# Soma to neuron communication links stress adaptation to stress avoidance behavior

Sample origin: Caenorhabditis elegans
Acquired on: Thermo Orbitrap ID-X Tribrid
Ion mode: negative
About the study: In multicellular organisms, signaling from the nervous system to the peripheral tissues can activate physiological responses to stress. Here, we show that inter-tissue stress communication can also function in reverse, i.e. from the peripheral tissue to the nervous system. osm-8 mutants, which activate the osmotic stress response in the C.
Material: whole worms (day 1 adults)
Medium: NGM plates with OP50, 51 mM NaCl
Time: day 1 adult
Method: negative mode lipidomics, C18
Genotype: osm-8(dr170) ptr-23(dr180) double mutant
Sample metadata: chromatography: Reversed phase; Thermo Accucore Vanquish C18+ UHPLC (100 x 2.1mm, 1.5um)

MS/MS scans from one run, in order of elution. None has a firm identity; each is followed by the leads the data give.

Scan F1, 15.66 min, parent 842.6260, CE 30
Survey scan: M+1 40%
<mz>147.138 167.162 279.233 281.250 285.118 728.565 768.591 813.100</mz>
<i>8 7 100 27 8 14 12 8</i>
<label>"" "" "C18H31O2-" "" "" "" "C44H83NO7P- (C3H6O2 lost)" ""</label>
Result: A weak lead: PC O-38:3, C46H88NO7P, [M+HCOO]-. Estimated probability 0.63.

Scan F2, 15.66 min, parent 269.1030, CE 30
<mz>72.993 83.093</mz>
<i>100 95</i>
<label>"C2HO3-" ""</label>
Result: Tentative composition C13H17O6-. A better scan would help confirm this. Estimated probability 0.79. The spectrum may be mixed.

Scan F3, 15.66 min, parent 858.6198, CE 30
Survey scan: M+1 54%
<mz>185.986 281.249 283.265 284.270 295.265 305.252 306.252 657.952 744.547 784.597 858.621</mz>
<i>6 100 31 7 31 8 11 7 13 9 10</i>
<label>"" "C18H33O2-" "C18H35O2-" "" "C19H35O2-" "" "" "" "C45H77O6P-•" "" "C47H89NO10P- (precursor)"</label>
Result: Ion C47H89NO10P-, likely [M+CH3COO]- of C45H86NO8P; structure open. Estimated probability 0.84.

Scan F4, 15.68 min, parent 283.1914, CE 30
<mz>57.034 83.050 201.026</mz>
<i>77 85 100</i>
<label>"C3H5O-" "C5H7O-" ""</label>
Result: Ion formula C16H27O4-; adduct and structure open. A better scan would help confirm this. Estimated probability 0.94. The spectrum may be mixed.

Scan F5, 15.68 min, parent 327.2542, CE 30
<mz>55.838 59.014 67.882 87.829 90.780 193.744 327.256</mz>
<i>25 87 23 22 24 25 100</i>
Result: Ion formula C19H35O4-; adduct and structure open. A better scan would help confirm this. The spectrum may be mixed.

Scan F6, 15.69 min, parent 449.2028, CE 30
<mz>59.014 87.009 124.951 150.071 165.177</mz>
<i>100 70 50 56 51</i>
<label>"C2H3O2-" "C3H3O3-" "" "" ""</label>
Result: Tentative composition C20H33O11-. This ion alone may not settle the call. Estimated probability 0.81. The spectrum may be mixed.

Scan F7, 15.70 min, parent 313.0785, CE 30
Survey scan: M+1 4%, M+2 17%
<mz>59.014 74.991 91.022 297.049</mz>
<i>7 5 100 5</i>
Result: Formula candidates: C11H21O6S2- (68% of fragment height). Top candidate: [M-H]- of C11H22O6S2. If C11H21O6S2-: fragments: 91.022 C3H7OS-, 74.991 C2H3OS-, 59.014 C2H3O2-. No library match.

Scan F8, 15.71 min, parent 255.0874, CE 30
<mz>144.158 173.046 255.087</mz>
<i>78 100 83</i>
<label>"" "C7H9O5- (C5H6O lost)" "C12H15O6- (precursor)"</label>
Result: Ion formula C12H15O6-; adduct and structure open. A better scan would help confirm this. Estimated probability 0.94. The spectrum may be mixed.

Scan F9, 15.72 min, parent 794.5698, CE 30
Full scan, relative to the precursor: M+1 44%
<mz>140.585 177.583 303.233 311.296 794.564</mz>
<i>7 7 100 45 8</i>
<label>"" "" "C20H31O2-" "C20H39O2-" "C45H81NO8P- (precursor)"</label>
Result: Ion C45H81NO8P-, likely [M-H]- of C45H82NO8P; structure open. Estimated probability 1.00.

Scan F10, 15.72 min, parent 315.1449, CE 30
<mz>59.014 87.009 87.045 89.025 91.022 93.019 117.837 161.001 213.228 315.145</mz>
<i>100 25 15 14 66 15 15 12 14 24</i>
<label>"C2H3O2-" "C3H3O3-" "C4H7O2-" "C3H5O3-" "" "C2H5O4-" "" "" "" "C15H23O7- (precursor)"</label>
Result: Tentative composition C15H23O7-. A better scan would help confirm this. Estimated probability 0.90. The spectrum may be mixed.

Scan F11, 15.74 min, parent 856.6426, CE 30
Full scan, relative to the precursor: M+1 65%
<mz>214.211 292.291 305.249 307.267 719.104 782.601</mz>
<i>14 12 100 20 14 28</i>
<label>"" "" "C20H33O2-" "" "" ""</label>
Result: Tentative composition C48H91NO9P-. Estimated probability 0.57.

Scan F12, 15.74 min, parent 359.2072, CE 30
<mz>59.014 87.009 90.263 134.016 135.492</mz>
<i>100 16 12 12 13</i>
<label>"C2H3O2-" "C3H3O3-" "" "" ""</label>
Result: Ion formula C18H31O7-; adduct and structure open. Estimated probability 0.95. The spectrum may be mixed.

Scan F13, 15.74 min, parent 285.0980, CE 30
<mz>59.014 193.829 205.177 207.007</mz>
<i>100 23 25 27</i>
<label>"C2H3O2-" "" "" ""</label>
Result: Tentative composition C13H17O7-. Estimated probability 0.84. The spectrum may be mixed.

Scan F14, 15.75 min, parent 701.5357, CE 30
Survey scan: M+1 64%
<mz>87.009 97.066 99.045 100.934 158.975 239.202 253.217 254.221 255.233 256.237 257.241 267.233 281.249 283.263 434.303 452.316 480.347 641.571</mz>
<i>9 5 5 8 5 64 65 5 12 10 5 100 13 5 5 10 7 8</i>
<label>"C3H3O3-" "C6H9O-" "C5H7O2-" "" "" "C15H27O2-" "C16H29O2-" "" "C16H31O2-" "" "" "C17H31O2-" "C18H33O2-" "C18H35O2-" "" "" "" ""</label>
Result: Tentative composition C43H73O7-. A better scan would help confirm this. Estimated probability 0.77.

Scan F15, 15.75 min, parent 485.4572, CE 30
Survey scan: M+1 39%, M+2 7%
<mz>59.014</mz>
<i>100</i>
<label>"C2H3O2-"</label>
Result: Tentative composition C30H61O4-. Estimated probability 0.72.

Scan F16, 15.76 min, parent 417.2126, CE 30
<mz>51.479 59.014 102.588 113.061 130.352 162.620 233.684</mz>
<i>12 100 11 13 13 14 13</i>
<label>"" "C2H3O2-" "" "C6H9O2-" "" "" ""</label>
Result: Ion formula C20H33O9-; adduct and structure open. Estimated probability 0.97. The spectrum may be mixed.

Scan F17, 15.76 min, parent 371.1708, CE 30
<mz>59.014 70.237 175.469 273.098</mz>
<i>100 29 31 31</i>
<label>"C2H3O2-" "" "" "C12H17O7- (C6H10O lost)"</label>
Result: Ion formula C18H27O8-; adduct and structure open. A better scan would help confirm this. Estimated probability 0.96. The spectrum may be mixed.

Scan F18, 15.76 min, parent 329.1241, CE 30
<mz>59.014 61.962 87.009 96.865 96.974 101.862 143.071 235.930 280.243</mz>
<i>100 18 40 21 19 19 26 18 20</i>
<label>"C2H3O2-" "" "C3H3O3-" "" "" "" "C7H11O3-" "" ""</label>
Result: Ion formula C15H21O8-; adduct and structure open. A better scan would help confirm this. Estimated probability 0.94. The spectrum may be mixed.

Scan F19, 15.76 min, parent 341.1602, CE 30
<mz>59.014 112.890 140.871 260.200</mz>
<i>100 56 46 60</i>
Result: Tentative composition C17H25O7-. The spectrum may be mixed.

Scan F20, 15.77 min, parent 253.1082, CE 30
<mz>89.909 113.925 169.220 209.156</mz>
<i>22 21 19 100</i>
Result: Tentative composition C13H17O5-. This ion alone may not settle the call. Some main peaks are unassigned, so the spectrum may be mixed. The spectrum may be mixed.

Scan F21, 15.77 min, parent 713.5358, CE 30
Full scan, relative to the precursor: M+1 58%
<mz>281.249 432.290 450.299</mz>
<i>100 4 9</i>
<label>"C18H33O2-" "" ""</label>
Result: Tentative composition C44H73O7-. A better scan would help confirm this. Estimated probability 0.71.

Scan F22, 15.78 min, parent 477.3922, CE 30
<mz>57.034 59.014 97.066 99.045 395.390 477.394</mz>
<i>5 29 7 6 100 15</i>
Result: No formula scored well. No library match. The spectrum may be mixed.

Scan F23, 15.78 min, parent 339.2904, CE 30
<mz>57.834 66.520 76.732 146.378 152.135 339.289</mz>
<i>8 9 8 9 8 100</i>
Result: Tentative composition C21H39O3-. A better scan would help confirm this. The spectrum may be mixed.

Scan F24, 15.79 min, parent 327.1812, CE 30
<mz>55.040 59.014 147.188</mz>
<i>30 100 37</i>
<label>"" "C2H3O2-" ""</label>
Result: Tentative composition C17H27O6-. Estimated probability 0.74. The spectrum may be mixed.

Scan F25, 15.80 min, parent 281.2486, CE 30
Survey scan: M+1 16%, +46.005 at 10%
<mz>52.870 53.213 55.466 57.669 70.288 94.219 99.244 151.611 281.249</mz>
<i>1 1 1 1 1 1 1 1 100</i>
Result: Ion formula C18H33O2-; adduct and structure open. May be an in-source fragment.
